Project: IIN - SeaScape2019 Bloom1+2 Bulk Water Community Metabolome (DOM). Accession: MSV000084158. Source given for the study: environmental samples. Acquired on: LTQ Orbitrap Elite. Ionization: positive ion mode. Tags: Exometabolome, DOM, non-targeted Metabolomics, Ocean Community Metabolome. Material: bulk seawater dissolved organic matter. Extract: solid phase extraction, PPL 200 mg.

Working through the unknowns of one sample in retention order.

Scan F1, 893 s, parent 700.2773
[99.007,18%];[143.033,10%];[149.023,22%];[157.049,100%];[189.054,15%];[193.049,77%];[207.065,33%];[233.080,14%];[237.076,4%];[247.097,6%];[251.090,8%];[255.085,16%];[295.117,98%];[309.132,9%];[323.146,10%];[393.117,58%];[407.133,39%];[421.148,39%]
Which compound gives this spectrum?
Best ion formula, uncertain: C32H46NO16+. Estimated probability 0.65.
Peaks:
99.007 = C4H3O3+
143.033 = C6H7O4+
149.023 = C8H5O3+
157.049 = C7H9O4+
189.054 = C11H9O3+
193.049 = C10H9O4+
207.065 = C11H11O4+
233.080 = C13H13O4+
251.090 = C13H15O5+
255.085 = C12H15O6+
295.117 = C15H19O6+
309.132 = C16H21O6+
393.117 = C19H21O9+
407.133 = C20H23O9+
421.148 = C21H25O9+

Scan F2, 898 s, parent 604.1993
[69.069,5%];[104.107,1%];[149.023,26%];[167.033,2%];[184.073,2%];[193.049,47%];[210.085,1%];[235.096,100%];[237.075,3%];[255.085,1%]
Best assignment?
Best ion formula, uncertain: C29H34NO13+. Estimated probability 0.61.
Peaks:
69.069 = C5H9+
149.023 = C8H5O3+
193.049 = C10H9O4+
235.096 = C13H15O4+

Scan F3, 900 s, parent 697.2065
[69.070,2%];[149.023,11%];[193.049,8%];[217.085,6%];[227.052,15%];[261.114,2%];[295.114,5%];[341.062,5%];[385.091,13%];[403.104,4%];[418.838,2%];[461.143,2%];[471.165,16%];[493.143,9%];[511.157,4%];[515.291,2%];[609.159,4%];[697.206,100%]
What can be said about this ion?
Small ions: 69.070 C5H9+.

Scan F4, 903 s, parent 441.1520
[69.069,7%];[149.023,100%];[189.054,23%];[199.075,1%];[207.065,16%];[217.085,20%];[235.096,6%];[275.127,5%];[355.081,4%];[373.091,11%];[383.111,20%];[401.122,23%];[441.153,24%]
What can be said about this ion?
[M+H]+ of C24H24O8; a weak lead is pharacine, O=C1OCCCCOC(=O)c2ccc(cc2)C(=O)OCCCCOC(=O)c2ccc1cc2 or something close to it. Estimated probability 0.51.
Peaks:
69.069 = C5H9+
149.023 = C8H5O3+
189.054 = C11H9O3+
207.065 = C11H11O4+
217.085 = C13H13O3+
235.096 = C13H15O4+
275.127 = C16H19O4+
373.091 = C19H17O8+ (C5H8 lost)
383.111 = C21H19O7+ (C3H6O lost)
401.122 = C21H21O8+ (C3H4 lost)
441.153 = precursor

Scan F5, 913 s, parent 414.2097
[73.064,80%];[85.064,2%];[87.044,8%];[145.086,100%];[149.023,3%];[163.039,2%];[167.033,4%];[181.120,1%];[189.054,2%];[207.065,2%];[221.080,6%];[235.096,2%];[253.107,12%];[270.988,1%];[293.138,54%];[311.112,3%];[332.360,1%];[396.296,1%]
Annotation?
Ion C20H32NO8+, likely [M+NH4]+ of C20H28O8; structure open. Estimated probability 0.90.
Peaks:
73.064 = C4H9O+
87.044 = C4H7O2+
145.086 = C7H13O3+
167.033 = C8H7O4+
221.080 = C12H13O4+
253.107 = C13H17O5+
293.138 = C16H21O5+

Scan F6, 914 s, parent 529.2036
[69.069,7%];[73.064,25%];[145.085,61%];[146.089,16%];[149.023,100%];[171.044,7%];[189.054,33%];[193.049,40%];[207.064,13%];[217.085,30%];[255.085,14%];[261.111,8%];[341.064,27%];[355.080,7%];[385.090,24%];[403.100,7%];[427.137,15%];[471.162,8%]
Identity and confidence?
Best ion formula, uncertain: C28H33O10+. Estimated probability 0.75.
Peaks:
69.069 = C5H9+
73.064 = C4H9O+
145.085 = C7H13O3+
149.023 = C8H5O3+
171.044 = C11H7O2+
189.054 = C11H9O3+
193.049 = C10H9O4+
207.064 = C11H11O4+
217.085 = C13H13O3+
255.085 = C12H15O6+
261.111 = C15H17O4+
341.064 = C18H13O7+
355.080 = C19H15O7+
385.090 = C20H17O8+
403.100 = C20H19O9+
427.137 = C23H23O8+
471.162 = C25H27O9+ (C3H6O lost)

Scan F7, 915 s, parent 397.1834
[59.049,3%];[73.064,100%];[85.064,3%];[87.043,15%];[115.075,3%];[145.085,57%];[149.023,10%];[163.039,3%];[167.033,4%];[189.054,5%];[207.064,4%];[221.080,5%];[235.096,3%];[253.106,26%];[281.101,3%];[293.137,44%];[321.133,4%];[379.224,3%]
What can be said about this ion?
Ion C20H29O8+, likely [M+H]+ of C20H28O8; structure open. Estimated probability 0.76.
Peaks:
73.064 = C4H9O+
87.043 = C4H7O2+
145.085 = C7H13O3+
149.023 = C8H5O3+
167.033 = C8H7O4+
189.054 = C11H9O3+
207.064 = C11H11O4+
221.080 = C12H13O4+
253.106 = C13H17O5+
293.137 = C16H21O5+

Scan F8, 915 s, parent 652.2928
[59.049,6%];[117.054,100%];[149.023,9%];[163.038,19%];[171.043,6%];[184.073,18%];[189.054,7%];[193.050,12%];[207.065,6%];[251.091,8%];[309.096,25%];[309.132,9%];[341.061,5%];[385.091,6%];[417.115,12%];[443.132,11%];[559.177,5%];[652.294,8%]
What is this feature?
Best ion formula, uncertain: C32H46NO13+. Another ion of the same compound would help confirm this. Estimated probability 0.77.
Peaks:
59.049 = C3H7O+
117.054 = C5H9O3+
149.023 = C8H5O3+
163.038 = C9H7O3+
171.043 = C11H7O2+
184.073 = C9H12O4+•
189.054 = C11H9O3+
193.050 = C10H9O4+
207.065 = C11H11O4+
251.091 = C13H15O5+
309.096 = C15H17O7+
309.132 = C16H21O6+
652.294 = precursor

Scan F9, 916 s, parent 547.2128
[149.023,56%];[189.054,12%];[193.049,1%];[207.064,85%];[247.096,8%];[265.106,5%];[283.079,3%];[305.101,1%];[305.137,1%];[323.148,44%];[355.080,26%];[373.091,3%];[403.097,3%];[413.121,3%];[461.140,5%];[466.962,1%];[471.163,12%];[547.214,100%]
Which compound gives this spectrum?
Best ion formula, uncertain: C28H35O11+. Estimated probability 0.58.
Peaks:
149.023 = C8H5O3+
189.054 = C11H9O3+
207.064 = C11H11O4+
247.096 = C14H15O4+
265.106 = C14H17O5+
323.148 = C17H23O6+
355.080 = C19H15O7+
471.163 = C25H27O9+ (C3H8O2 lost)
547.214 = precursor

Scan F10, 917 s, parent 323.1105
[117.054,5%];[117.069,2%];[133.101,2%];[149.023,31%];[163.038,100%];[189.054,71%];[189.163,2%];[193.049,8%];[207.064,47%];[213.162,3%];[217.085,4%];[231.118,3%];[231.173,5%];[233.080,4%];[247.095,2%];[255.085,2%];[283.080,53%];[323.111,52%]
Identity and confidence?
Best ion formula, uncertain: C16H19O7+. Estimated probability 0.74.
Peaks:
117.054 = C5H9O3+
149.023 = C8H5O3+
163.038 = C9H7O3+
189.054 = C11H9O3+
193.049 = C10H9O4+
207.064 = C11H11O4+
233.080 = C13H13O4+ (C3H6O3 lost)
283.080 = C13H15O7+ (C3H4 lost)
323.111 = precursor

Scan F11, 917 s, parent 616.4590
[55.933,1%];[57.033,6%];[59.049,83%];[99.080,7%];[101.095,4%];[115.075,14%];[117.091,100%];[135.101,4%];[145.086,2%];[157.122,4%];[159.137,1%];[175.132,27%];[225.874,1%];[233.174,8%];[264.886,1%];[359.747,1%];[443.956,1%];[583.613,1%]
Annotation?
[M+NH4]+ of C30H62O11, probably PPG (10), CC(O)COC(C)COC(C)COC(C)COC(C)COC(C)COC(C)COC(C)COC(C)COC(C)CO. Class: Organooxygen compounds. Estimated probability 0.81.
Ranked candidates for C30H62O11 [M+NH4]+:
81% PPG (10), CC(O)COC(C)COC(C)COC(C)COC(C)COC(C)COC(C)COC(C)COC(C)COC(C)CO
6% CC(O)COC(C)COC(C)COC(C)COC(C)COCC(C)OCC(C)OCC(C)OCC(C)OCC(C)O
13% other
Peaks:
57.033 = C3H5O+
59.049 = C3H7O+
99.080 = C6H11O+
115.075 = C6H11O2+
117.091 = C6H13O2+
135.101 = C6H15O3+
175.132 = C9H19O3+
233.174 = C12H25O4+

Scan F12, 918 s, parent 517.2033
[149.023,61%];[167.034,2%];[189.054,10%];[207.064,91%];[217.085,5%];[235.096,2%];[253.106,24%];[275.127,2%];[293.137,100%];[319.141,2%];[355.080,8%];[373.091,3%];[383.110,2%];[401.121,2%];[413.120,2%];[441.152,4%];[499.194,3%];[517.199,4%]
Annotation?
Ion C27H33O10+, likely [M+H]+ of C27H32O10; structure open. Estimated probability 0.85.
Peaks:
149.023 = C8H5O3+
189.054 = C11H9O3+
207.064 = C11H11O4+
217.085 = C13H13O3+
253.106 = C13H17O5+
293.137 = C16H21O5+
355.080 = C19H15O7+
517.199 = precursor

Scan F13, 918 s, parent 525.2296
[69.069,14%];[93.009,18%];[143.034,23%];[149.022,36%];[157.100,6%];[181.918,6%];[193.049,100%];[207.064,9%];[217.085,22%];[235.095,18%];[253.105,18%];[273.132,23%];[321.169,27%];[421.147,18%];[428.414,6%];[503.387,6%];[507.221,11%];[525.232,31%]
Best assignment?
Best ion formula, uncertain: C26H37O11+. Estimated probability 0.63.
Peaks:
69.069 = C5H9+
143.034 = C6H7O4+
149.022 = C8H5O3+
157.100 = C12H13+
193.049 = C10H9O4+
207.064 = C11H11O4+
217.085 = C13H13O3+
235.095 = C13H15O4+
253.105 = C13H17O5+
273.132 = C13H21O6+
321.169 = C18H25O5+
421.147 = C21H25O9+
507.221 = C26H35O10+ (H2O lost)
525.232 = precursor

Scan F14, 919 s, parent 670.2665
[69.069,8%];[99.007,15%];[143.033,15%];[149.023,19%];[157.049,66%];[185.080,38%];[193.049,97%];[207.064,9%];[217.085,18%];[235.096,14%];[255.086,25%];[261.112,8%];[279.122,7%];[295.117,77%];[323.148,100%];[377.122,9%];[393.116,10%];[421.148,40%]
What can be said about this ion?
Ion C31H44NO15+, likely [M+NH4]+ of C31H40O15; structure open. Estimated probability 0.82.
Peaks:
69.069 = C5H9+
99.007 = C4H3O3+
143.033 = C6H7O4+
149.023 = C8H5O3+
157.049 = C7H9O4+
185.080 = C9H13O4+
193.049 = C10H9O4+
207.064 = C11H11O4+
217.085 = C13H13O3+
235.096 = C13H15O4+
255.086 = C12H15O6+
261.112 = C15H17O4+
279.122 = C15H19O5+
295.117 = C15H19O6+
323.148 = C17H23O6+
377.122 = C19H21O8+
393.116 = C19H21O9+
421.148 = C21H25O9+

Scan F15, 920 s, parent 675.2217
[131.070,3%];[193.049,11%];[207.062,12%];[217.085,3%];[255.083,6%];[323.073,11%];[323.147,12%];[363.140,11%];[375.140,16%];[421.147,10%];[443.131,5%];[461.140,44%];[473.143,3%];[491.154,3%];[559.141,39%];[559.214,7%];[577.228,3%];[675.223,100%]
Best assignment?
Ion C31H40NaO15+, likely [M+Na]+ of C31H40O15; structure open. Estimated probability 0.87.
Peaks:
131.070 = C6H11O3+
193.049 = C10H9O4+
207.062 = C9H12NaO4+
217.085 = C13H13O3+
255.083 = C10H16NaO6+
323.073 = C13H16NaO8+
323.147 = C17H23O6+
363.140 = C17H24NaO7+
375.140 = C18H24NaO7+
421.147 = C21H25O9+
461.140 = C21H26NaO10+
473.143 = C24H25O10+
491.154 = C24H27O11+
559.141 = C25H28NaO13+
675.223 = precursor

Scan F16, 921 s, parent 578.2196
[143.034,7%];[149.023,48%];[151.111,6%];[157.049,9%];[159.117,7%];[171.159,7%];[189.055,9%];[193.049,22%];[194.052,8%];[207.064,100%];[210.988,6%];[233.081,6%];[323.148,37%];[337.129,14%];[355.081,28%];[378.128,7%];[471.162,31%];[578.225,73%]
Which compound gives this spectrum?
Small ions: 151.111 C10H15O+, 143.034 C6H7O4+.

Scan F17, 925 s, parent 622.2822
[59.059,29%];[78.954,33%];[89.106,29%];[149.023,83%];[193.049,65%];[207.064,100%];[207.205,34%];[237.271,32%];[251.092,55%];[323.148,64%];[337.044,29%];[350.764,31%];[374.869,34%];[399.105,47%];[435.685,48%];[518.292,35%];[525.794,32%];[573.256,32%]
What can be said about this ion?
Best ion formula, uncertain: C31H44NO12+.

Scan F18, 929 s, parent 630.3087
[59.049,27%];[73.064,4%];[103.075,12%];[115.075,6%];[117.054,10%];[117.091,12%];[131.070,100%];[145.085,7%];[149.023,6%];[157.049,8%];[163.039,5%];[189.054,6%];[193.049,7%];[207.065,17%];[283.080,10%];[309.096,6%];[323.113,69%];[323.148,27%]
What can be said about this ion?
Ion C30H48NO13+, likely [M+NH4]+ of C30H44O13; structure open. Estimated probability 0.84.
Peaks:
59.049 = C3H7O+
73.064 = C4H9O+
103.075 = C5H11O2+
115.075 = C6H11O2+
117.054 = C5H9O3+
117.091 = C6H13O2+
131.070 = C6H11O3+
145.085 = C7H13O3+
149.023 = C8H5O3+
157.049 = C7H9O4+
163.039 = C9H7O3+
189.054 = C11H9O3+
193.049 = C10H9O4+
207.065 = C11H11O4+
283.080 = C13H15O7+
309.096 = C15H17O7+
323.148 = C17H23O6+

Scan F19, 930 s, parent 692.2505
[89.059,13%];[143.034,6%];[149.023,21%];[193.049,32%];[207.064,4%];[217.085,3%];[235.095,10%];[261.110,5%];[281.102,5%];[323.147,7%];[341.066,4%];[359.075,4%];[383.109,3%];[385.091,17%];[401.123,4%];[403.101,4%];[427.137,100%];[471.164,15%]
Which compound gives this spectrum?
Ion C33H42NO15+, likely [M+NH4]+ of C33H38O15; structure open. Estimated probability 0.87.
Peaks:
89.059 = C4H9O2+
143.034 = C6H7O4+
149.023 = C8H5O3+
193.049 = C10H9O4+
207.064 = C11H11O4+
235.095 = C13H15O4+
261.110 = C15H17O4+
323.147 = C17H23O6+
359.075 = C18H15O8+
385.091 = C20H17O8+
427.137 = C23H23O8+
471.164 = C25H27O9+

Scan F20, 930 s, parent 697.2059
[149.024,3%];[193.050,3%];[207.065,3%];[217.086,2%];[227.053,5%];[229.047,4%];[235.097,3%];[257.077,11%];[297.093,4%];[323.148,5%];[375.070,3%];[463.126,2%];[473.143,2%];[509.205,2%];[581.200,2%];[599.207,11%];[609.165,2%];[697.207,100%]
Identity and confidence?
Ion C33H38NaO15+, likely [M+Na]+ of C33H38O15; structure open. Estimated probability 0.73.
Peaks:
149.024 = C8H5O3+
193.050 = C10H9O4+
217.086 = C13H13O3+
229.047 = C11H10NaO4+
257.077 = C13H14NaO4+
297.093 = C12H18NaO7+
323.148 = C17H23O6+
375.070 = C18H15O9+
473.143 = C24H25O10+
581.200 = C31H33O11+
599.207 = C29H36NaO12+ (C4H2O3 lost)
697.207 = precursor

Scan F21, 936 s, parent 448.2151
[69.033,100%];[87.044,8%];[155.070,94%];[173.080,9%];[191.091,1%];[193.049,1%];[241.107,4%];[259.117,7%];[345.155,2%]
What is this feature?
[M+NH4]+ of C20H30O10; best candidate, uncertain: CC1CC(=O)OC(C)CC(=O)OC(C)CC(=O)OC(C)CC(=O)OC(C)CC(=O)O1. Class: Carboxylic acids and derivatives. Estimated probability 0.51.
Ranked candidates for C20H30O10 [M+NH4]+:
51% CC1CC(=O)OC(C)CC(=O)OC(C)CC(=O)OC(C)CC(=O)OC(C)CC(=O)O1
49% other
Peaks:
69.033 = C4H5O+
87.044 = C4H7O2+
155.070 = C8H11O3+
173.080 = C8H13O4+
241.107 = C12H17O5+
259.117 = C12H19O6+

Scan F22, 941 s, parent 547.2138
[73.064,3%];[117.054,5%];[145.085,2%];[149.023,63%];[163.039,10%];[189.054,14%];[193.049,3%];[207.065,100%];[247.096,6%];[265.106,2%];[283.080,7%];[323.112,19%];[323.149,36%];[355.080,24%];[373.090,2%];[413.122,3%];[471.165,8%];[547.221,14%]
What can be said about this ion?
Best ion formula, uncertain: C28H35O11+. Estimated probability 0.58.
Peaks:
117.054 = C5H9O3+
149.023 = C8H5O3+
163.039 = C9H7O3+
189.054 = C11H9O3+
207.065 = C11H11O4+
247.096 = C14H15O4+
283.080 = C13H15O7+
323.112 = C16H19O7+
355.080 = C19H15O7+
547.221 = precursor

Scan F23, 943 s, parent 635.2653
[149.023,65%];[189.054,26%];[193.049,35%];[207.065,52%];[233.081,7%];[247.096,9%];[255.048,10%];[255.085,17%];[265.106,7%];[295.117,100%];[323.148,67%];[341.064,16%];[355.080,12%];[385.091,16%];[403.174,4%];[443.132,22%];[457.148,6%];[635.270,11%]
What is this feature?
Best ion formula, uncertain: C32H43O13+. Another ion of the same compound would help confirm this. Estimated probability 0.64.
Peaks:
149.023 = C8H5O3+
189.054 = C11H9O3+
193.049 = C10H9O4+
207.065 = C11H11O4+
233.081 = C13H13O4+
247.096 = C14H15O4+
255.085 = C12H15O6+
265.106 = C14H17O5+
295.117 = C15H19O6+
323.148 = C17H23O6+
341.064 = C18H13O7+
355.080 = C19H15O7+
385.091 = C20H17O8+
403.174 = C22H27O7+
443.132 = C23H23O9+
457.148 = C24H25O9+
635.270 = precursor

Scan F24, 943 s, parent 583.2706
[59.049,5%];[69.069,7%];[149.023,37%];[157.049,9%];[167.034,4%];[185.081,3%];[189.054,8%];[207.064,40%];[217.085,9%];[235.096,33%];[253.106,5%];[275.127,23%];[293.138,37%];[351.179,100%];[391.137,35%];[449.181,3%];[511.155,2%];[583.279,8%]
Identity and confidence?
Ion C29H43O12+, likely [M+H]+ of C29H42O12; structure open. Another ion of the same compound would help confirm this. Estimated probability 0.84.
Peaks:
59.049 = C3H7O+
69.069 = C5H9+
149.023 = C8H5O3+
157.049 = C7H9O4+
167.034 = C8H7O4+
189.054 = C11H9O3+
207.064 = C11H11O4+
217.085 = C13H13O3+
235.096 = C13H15O4+
253.106 = C13H17O5+
275.127 = C16H19O4+
293.138 = C16H21O5+
351.179 = C19H27O6+
391.137 = C20H23O8+
583.279 = precursor

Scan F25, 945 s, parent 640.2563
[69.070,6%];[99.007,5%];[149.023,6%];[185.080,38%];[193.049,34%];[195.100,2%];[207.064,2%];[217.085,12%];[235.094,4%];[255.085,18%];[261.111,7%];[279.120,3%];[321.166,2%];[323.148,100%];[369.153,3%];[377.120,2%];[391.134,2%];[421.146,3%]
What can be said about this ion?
Ion C30H42NO14+, likely [M+NH4]+ of C30H38O14; structure open. Estimated probability 0.82.
Peaks:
69.070 = C5H9+
99.007 = C4H3O3+
149.023 = C8H5O3+
185.080 = C9H13O4+
193.049 = C10H9O4+
217.085 = C13H13O3+
255.085 = C12H15O6+
261.111 = C15H17O4+
323.148 = C17H23O6+
